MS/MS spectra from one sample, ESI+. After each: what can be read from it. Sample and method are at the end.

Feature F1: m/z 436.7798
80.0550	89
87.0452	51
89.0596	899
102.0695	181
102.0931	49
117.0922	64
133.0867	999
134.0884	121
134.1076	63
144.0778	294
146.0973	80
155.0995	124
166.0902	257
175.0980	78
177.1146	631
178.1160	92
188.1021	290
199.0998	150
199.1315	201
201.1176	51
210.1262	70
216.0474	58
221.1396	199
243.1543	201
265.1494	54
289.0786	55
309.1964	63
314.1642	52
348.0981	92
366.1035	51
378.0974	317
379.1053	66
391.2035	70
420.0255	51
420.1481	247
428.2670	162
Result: Low-mass fragments fit 146.0973 C10H12N+, 133.0867 C6H13O3+, 117.0922 C6H13O2+, 89.0596 C4H9O2+, 87.0452 C4H7O2+. No confident formula. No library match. RT = 3.2 min

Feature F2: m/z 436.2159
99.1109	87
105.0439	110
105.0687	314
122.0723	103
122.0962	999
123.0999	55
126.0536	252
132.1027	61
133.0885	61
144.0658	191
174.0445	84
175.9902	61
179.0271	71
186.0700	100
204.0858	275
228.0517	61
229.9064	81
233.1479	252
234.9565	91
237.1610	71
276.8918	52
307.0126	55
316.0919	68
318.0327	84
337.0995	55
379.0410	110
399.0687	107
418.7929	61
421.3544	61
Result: Low-mass fragments fit 144.0658 C6H10NO3+, 132.1027 C6H14NO2+, 122.0962 C8H12N+. No confident formula. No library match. RT = 0.7 min

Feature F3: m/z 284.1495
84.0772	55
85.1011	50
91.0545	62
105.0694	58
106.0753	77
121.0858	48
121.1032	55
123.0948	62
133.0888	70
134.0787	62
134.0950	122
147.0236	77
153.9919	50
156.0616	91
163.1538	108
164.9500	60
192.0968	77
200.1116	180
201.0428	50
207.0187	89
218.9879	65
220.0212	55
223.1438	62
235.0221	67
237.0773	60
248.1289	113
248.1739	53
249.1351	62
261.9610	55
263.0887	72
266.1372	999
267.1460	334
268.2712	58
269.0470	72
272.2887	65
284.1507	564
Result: Ion formula probably C14H22NO5+. Estimated probability 0.55. RT = 0.8 min.
Assigned peaks: 284.1507: precursor; 266.1372: C14H20NO4+ loss of H2O; 248.1289: C14H18NO3+ loss of 2 H2O; 121.0858: C5H13O3+; 105.0694: C8H9+; 91.0545: C7H7+; 85.1011: C6H13+

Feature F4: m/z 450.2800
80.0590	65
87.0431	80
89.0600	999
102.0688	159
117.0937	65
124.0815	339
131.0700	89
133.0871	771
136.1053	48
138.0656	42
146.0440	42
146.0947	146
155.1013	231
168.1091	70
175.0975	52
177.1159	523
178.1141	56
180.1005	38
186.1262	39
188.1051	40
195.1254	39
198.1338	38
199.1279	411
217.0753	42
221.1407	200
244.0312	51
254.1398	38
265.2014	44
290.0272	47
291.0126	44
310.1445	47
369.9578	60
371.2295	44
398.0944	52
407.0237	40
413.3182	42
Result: Low-mass fragments fit 89.0600 C4H9O2+, 87.0431 C4H7O2+. No confident formula. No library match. RT = 3.2 min

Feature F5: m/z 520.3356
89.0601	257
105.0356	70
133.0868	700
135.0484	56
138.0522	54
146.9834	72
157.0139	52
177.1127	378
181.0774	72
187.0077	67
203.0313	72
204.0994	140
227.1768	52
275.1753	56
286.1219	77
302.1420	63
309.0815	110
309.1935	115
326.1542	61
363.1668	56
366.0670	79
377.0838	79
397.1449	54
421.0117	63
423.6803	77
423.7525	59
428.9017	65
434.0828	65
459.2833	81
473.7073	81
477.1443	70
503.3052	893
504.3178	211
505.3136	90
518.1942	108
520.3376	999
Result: Likely undecaethylene glycol, OCCOCCOCCOCCOCCOCCOCCOCCOCCOCCOCCO (C22H46O12, [M+NH4]+). Estimated probability 0.85. RT = 2.6 min.
Assigned peaks: 520.3376: precursor; 503.3052: C22H47O12+ loss of NH3; 459.2833: C20H43O11+ (piece *OCCOCCOCCOCCOCCOCCOCCOCCOCCOCCO); 187.0077: C3H7O9+; 177.1127: C8H17O4+ (piece *CCOCCOCCOCCO); 157.0139: C6H5O5+; 133.0868: C6H13O3+ (piece *CCOCCOCCO); 89.0601: C4H9O2+ (piece *CCOCCO)
Possible structures for C22H46O12 [M+NH4]+ (probability): undecaethylene glycol, OCCOCCOCCOCCOCCOCCOCCOCCOCCOCCOCCO (85%); none of these (15%)

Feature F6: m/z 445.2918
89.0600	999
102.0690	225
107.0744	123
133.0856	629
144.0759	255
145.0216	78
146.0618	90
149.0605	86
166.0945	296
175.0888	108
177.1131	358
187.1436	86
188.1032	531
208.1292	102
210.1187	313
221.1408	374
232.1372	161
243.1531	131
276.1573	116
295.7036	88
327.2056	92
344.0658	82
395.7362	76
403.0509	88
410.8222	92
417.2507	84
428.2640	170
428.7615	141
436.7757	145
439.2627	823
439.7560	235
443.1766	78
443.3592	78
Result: Losses from the precursor: NH3 to 428.2640. Low-mass fragments fit 144.0759 C5H10N3O2+, 89.0600 C4H9O2+. No confident formula. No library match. RT = 3.2 min

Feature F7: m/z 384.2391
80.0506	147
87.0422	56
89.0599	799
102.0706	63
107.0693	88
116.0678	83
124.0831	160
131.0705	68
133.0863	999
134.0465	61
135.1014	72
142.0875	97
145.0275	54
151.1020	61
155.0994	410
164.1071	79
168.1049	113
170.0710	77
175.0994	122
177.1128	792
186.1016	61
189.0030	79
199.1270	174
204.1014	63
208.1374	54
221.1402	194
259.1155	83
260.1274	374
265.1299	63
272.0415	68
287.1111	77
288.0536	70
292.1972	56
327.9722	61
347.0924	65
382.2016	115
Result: Low-mass fragments fit 142.0875 C7H12NO2+, 135.1014 C6H15O3+, 107.0693 C4H11O3+, 89.0599 C4H9O2+, 80.0506 C5H6N+. No confident formula. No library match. RT = 3.1 min

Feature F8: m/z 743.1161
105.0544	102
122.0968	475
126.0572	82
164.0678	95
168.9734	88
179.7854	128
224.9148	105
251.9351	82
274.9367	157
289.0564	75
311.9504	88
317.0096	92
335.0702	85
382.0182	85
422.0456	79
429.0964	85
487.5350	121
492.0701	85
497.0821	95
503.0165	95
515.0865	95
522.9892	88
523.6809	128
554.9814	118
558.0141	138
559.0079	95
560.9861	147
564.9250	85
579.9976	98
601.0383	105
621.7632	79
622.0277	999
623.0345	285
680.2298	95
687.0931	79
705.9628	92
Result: Low-mass fragments fit 122.0968 C8H12N+, 105.0544 C4H9O3+. No confident formula. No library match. RT = 0.7 min

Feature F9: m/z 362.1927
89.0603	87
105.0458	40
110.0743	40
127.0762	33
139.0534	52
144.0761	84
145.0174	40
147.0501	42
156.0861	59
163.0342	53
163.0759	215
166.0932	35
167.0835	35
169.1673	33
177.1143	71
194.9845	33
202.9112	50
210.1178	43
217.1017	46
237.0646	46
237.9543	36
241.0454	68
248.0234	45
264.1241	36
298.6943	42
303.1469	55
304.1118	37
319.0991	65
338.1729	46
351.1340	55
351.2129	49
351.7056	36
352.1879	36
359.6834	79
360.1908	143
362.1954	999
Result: Low-mass fragments fit 144.0761 C5H10N3O2+, 127.0762 C7H11O2+, 89.0603 C4H9O2+. No confident formula. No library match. RT = 2.9 min

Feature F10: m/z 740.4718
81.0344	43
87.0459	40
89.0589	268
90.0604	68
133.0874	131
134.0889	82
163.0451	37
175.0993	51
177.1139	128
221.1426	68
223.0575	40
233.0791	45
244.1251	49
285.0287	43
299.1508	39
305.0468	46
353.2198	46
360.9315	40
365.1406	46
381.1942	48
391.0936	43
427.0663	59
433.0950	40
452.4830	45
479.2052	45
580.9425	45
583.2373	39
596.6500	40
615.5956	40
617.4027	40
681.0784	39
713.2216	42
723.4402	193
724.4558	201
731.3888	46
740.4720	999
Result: Low-mass fragments fit 89.0589 C4H9O2+, 81.0344 C5H5O+. No confident formula. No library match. RT = 3.0 min

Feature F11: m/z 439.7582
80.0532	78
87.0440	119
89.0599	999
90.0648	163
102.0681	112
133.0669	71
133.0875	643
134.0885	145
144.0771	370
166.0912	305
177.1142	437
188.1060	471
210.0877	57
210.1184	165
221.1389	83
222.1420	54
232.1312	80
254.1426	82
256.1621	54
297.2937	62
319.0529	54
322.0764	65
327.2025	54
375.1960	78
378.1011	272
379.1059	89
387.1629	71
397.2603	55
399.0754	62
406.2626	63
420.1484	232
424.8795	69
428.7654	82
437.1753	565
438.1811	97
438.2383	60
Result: Low-mass fragments fit 89.0599 C4H9O2+, 87.0440 C4H7O2+. No confident formula. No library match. RT = 3.2 min

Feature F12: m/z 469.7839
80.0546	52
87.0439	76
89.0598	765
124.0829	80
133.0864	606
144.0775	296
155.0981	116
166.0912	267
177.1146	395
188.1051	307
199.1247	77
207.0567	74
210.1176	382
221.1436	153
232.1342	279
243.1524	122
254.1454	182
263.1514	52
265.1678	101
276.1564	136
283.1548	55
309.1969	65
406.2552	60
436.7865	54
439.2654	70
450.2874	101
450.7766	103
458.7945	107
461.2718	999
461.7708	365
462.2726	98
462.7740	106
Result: Low-mass fragments fit 89.0598 C4H9O2+, 87.0439 C4H7O2+. No confident formula. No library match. RT = 3.2 min

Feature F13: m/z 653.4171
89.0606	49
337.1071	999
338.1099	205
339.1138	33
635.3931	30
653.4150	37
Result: Tentative formulas, best first: C38H57N2O7+, score 0.20. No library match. RT = 2.9 min

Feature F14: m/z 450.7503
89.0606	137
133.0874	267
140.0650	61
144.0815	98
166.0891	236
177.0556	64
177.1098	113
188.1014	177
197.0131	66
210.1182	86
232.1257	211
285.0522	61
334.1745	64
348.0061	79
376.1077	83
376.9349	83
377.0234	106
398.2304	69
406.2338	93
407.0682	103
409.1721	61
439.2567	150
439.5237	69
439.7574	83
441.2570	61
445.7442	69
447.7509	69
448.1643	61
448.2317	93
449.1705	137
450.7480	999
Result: Low-mass fragments fit 144.0815 C10H10N+, 89.0606 C4H9O2+. No confident formula. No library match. RT = 3.2 min

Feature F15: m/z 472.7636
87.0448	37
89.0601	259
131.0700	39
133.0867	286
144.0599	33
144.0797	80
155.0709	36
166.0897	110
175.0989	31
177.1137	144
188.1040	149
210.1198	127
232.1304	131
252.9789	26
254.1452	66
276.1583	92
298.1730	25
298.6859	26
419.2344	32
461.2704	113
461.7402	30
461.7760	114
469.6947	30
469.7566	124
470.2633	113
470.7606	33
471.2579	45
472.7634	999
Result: Low-mass fragments fit 89.0601 C4H9O2+, 87.0448 C4H7O2+. No confident formula. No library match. RT = 3.2 min

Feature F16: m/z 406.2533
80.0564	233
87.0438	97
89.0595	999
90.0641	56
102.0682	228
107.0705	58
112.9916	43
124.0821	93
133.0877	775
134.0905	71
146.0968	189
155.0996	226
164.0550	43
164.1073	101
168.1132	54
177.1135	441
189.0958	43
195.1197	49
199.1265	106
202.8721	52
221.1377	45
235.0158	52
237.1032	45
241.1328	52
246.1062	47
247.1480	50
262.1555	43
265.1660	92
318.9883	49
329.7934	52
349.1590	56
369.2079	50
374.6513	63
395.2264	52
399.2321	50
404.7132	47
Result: Low-mass fragments fit 146.0968 C10H12N+, 107.0705 C4H11O3+, 89.0595 C4H9O2+, 87.0438 C4H7O2+. No confident formula. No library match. RT = 3.1 min

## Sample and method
Sample origin: Homo sapiens
MS platform: impact
Material: feces
Method: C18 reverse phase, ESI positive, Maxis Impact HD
Clinical group: healthy
Extract: ethanol-water (9:1)
Time: day 6
Project: Malawi Legume Study
